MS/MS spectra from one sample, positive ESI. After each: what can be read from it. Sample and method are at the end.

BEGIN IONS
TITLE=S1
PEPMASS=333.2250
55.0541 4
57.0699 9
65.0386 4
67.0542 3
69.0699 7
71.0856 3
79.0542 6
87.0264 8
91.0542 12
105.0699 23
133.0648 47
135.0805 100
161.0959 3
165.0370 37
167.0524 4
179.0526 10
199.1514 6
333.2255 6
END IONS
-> Candidate ion formulas, none certain: C21H33OS+ (100% of fragment height). If C21H33OS+: fragment formulas: 199.1514 C12H23S+, 179.0526 C10H11OS+, 165.0370 C9H9OS+, 135.0805 C9H11O+, 133.0648 C9H9O+, 105.0699 C8H9+, 91.0542 C7H7+, 87.0264 C4H7S+, 79.0542 C6H7+, 69.0699 C5H9+, 57.0699 C4H9+, 55.0541 C4H7+.

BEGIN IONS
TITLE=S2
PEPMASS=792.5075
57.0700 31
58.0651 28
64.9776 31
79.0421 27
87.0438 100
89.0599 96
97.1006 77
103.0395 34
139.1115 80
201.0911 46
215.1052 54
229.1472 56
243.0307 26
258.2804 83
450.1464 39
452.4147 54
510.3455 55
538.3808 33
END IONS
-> Fragments with one fitting formula: 139.1115 C9H15O+, 103.0395 C4H7O3+, 97.1006 C7H13+, 89.0599 C4H9O2+, 87.0438 C4H7O2+, 58.0651 C3H8N+, 57.0700 C4H9+.

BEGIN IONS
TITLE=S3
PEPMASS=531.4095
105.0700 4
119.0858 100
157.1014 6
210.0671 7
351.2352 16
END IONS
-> Fragments with one fitting formula: 157.1014 C12H13+, 119.0858 C9H11+.

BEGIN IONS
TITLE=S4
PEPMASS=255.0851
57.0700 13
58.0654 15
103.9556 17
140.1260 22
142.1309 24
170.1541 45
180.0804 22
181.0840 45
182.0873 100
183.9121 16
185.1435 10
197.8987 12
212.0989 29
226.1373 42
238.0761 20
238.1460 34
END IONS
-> Losses from the precursor: C2H2O3 to 181.0840. Fragments with one fitting formula: 58.0654 C3H8N+, 57.0700 C4H9+.

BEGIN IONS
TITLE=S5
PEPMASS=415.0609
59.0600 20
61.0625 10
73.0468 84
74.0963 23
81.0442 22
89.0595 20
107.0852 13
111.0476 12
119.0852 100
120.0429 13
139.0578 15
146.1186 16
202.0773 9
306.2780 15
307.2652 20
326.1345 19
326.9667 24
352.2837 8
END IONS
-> Fragments with one fitting formula: 119.0852 C9H11+, 107.0852 C8H11+, 89.0595 C4H9O2+, 81.0442 C4H5N2+, 74.0963 C4H12N+, 59.0600 C2H7N2+.

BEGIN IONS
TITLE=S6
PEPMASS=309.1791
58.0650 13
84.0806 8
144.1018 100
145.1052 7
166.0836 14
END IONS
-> Fragments with one fitting formula: 144.1018 C7H14NO2+, 84.0806 C5H10N+, 58.0650 C3H8N+.

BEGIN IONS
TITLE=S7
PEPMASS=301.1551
95.9737 8
110.0680 12
123.1167 8 C9H15+
133.0854 11
155.8597 9
160.0760 17 C10H10NO+
174.0914 5 C11H12NO+
179.1169 10 C10H15N2O+
180.1206 25
188.9891 10
198.0916 6 C13H12NO+
201.1382 10 C13H17N2+
227.0837 10
230.2482 7
230.8636 11
241.0970 27 C14H13N2O2+
255.0798 6
255.1134 100 C15H15N2O2+
END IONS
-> Likely formula C17H20N2O3 ([M+H]+, ion C17H21N2O3+). (p = 0.72).

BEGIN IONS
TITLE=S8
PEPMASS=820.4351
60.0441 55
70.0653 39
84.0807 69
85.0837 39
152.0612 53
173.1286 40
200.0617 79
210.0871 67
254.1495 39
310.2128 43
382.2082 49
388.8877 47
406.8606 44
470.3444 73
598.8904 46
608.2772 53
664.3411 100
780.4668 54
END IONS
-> Fragments with one fitting formula: 173.1286 C8H17N2O2+, 84.0807 C5H10N+, 70.0653 C4H8N+, 60.0441 C2H6NO+.

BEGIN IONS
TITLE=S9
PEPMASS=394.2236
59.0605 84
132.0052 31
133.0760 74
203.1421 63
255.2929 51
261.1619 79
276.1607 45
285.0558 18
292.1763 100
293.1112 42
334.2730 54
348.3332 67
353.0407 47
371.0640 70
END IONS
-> Fragments with one fitting formula: 133.0760 C8H9N2+, 59.0605 C2H7N2+.

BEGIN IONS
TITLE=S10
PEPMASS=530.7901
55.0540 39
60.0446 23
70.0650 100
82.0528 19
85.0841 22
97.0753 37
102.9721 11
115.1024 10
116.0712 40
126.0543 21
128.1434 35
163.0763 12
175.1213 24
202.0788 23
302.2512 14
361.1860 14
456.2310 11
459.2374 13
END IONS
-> Fragments with one fitting formula: 128.1434 C8H18N+, 116.0712 C5H10NO2+, 97.0753 C5H9N2+, 70.0650 C4H8N+, 60.0446 C2H6NO+, 55.0540 C4H7+.

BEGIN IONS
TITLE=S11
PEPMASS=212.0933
55.0289 33 C2H3N2+
55.0543 2
60.0523 3
69.0698 3
93.0702 2
104.0497 43 C7H6N+
112.1131 2
129.0967 6
135.0809 3
140.0699 2
145.1017 3
166.0725 3
166.0867 3
184.1118 1
197.1319 3
212.0933 100 C11H10N5+ (precursor)
END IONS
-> Likely formula C11H9N5 ([M+H]+, ion C11H10N5+). (p = 0.77).

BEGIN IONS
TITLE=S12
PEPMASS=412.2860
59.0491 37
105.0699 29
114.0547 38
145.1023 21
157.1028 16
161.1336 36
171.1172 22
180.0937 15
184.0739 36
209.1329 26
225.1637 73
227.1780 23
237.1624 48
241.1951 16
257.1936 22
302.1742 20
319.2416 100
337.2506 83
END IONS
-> Fragments with one fitting formula: 171.1172 C13H15+, 114.0547 C5H8NO2+, 105.0699 C8H9+, 59.0491 C3H7O+.

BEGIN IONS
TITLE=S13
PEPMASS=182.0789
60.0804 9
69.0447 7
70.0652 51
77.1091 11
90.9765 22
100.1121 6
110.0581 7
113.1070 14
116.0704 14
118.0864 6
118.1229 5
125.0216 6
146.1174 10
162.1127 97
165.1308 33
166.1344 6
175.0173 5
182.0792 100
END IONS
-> Fragments with one fitting formula: 118.0864 C5H12NO2+, 116.0704 C5H10NO2+, 70.0652 C4H8N+, 60.0804 C3H10N+.

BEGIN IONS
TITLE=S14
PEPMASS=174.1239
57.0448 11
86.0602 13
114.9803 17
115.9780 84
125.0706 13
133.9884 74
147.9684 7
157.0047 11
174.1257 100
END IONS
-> Fragments with one fitting formula: 86.0602 C4H8NO+, 57.0448 C2H5N2+.

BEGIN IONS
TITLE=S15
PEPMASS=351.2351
55.0544 8 C4H7+
57.0699 6 C4H9+
69.0697 3
79.0546 4
87.0263 8 C4H7S+
103.0545 4 C8H7+
105.0700 29 C8H9+
106.0780 9
133.0648 57 C9H9O+
134.0724 18 C9H10O+•
135.0807 100 C9H11O+
151.0755 9 C9H11O2+
165.0368 22 C9H9OS+
167.0530 6 C9H11OS+
175.1119 5 C12H15O+
179.0526 14 C10H11OS+
END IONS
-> Best ion formula, uncertain: C21H35O2S+. (p = 0.52).

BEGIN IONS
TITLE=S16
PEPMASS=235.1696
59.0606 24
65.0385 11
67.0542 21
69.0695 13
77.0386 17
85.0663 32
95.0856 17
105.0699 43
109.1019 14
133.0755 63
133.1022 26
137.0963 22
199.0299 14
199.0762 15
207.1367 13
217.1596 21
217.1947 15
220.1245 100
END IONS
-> The ion is C15H23O2+.

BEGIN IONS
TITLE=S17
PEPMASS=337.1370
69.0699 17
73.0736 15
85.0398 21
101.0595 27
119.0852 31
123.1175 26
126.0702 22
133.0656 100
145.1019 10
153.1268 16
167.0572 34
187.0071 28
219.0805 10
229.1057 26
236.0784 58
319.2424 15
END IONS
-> Fragments with one fitting formula: 119.0852 C9H11+, 101.0595 C5H9O2+, 85.0398 C3H5N2O+, 69.0699 C5H9+.

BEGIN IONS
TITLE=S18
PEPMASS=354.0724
69.0695 21 C5H9+
70.0286 29 C3H4NO+
83.0863 27 C6H11+
106.0734 42
117.0293 35 C3H5N2O3+
121.0891 13
122.0960 35 C8H12N+
124.9811 24
135.0832 11
138.0548 100 C7H8NO2+
170.0282 47 C4H9FNO3S+
202.1588 18
220.1254 30
236.1661 24
250.9965 33 C12H5F2O2S+
278.1764 14
296.1014 57
END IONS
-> [M+H]+ of C15H13F2N3O3S; best candidate, uncertain: 4'-O-Demethyl pantoprazole sulfide, COc1c(CSc2nc3ccc(OC(F)F)cc3[nH]2)[nH]ccc1=O. (p = 0.52).
Candidates for C15H13F2N3O3S [M+H]+, with the chance of each: 4'-O-Demethyl pantoprazole sulfide, COc1c(CSc2nc3ccc(OC(F)F)cc3[nH]2)[nH]ccc1=O, p=52% | other, p=48%

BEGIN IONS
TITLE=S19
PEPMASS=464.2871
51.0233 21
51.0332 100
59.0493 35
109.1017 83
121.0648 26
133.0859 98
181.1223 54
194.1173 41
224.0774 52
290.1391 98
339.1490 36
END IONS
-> Fragments with one fitting formula: 133.0859 C6H13O3+, 121.0648 C8H9O+, 109.1017 C8H13+, 59.0493 C3H7O+, 51.0233 C4H3+.

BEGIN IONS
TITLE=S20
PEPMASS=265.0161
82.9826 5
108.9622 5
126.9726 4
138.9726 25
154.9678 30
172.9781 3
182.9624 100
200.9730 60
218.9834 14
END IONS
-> Reads as inorganic or metal-containing ion. (p = 0.80).

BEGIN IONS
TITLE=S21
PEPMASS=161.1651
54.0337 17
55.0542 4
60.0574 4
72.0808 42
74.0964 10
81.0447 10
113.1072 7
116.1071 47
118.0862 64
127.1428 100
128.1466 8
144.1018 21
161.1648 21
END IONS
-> Best ion formula, uncertain: C8H21N2O+. Some main peaks are unassigned, so the spectrum may be mixed.

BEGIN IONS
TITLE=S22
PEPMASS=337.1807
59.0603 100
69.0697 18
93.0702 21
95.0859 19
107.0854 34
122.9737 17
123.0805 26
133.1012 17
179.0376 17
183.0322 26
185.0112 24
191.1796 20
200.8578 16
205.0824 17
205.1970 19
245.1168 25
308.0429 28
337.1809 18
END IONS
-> Fragments with one fitting formula: 133.1012 C10H13+, 123.0805 C8H11O+, 107.0854 C8H11+, 95.0859 C7H11+, 93.0702 C7H9+, 69.0697 C5H9+, 59.0603 C2H7N2+.

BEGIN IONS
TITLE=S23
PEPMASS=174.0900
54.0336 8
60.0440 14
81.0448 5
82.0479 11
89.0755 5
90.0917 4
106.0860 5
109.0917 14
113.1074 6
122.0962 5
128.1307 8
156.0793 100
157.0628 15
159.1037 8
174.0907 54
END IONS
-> Losses from the precursor: NH3 to 157.0628, H2O to 156.0793. Fragments with one fitting formula: 113.1074 C6H13N2+, 60.0440 C2H6NO+, 54.0336 C3H4N+.

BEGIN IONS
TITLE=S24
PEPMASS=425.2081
58.0649 11 C3H8N+
73.0834 6
80.0495 100 C5H6N+
81.0551 49
99.0438 5 C5H7O2+
101.0786 21
118.0652 4
131.0988 5
146.0593 5 C9H8NO+
146.0969 5 C10H12N+
152.0898 15
174.0206 6
180.1209 60
190.0859 16 C11H12NO2+
208.1164 5
230.0497 9
265.1068 4
351.1700 71 C21H23N2O3+
END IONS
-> Likely benazepril, CCOC(=O)C(CCc1ccccc1)NC1CCc2ccccc2N(CC(=O)O)C1=O or a close isomer (C24H28N2O5, [M+H]+). (p = 0.84).
Candidates for C24H28N2O5 [M+H]+, with the chance of each: benazepril, CCOC(=O)C(CCc1ccccc1)NC1CCc2ccccc2N(CC(=O)O)C1=O, p=84% | other, p=16%

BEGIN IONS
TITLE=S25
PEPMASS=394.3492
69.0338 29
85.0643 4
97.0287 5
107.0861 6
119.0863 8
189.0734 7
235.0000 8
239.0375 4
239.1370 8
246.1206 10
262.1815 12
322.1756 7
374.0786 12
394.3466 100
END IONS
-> Fragments with one fitting formula: 107.0861 C8H11+, 97.0287 C5H5O2+, 69.0338 C4H5O+.
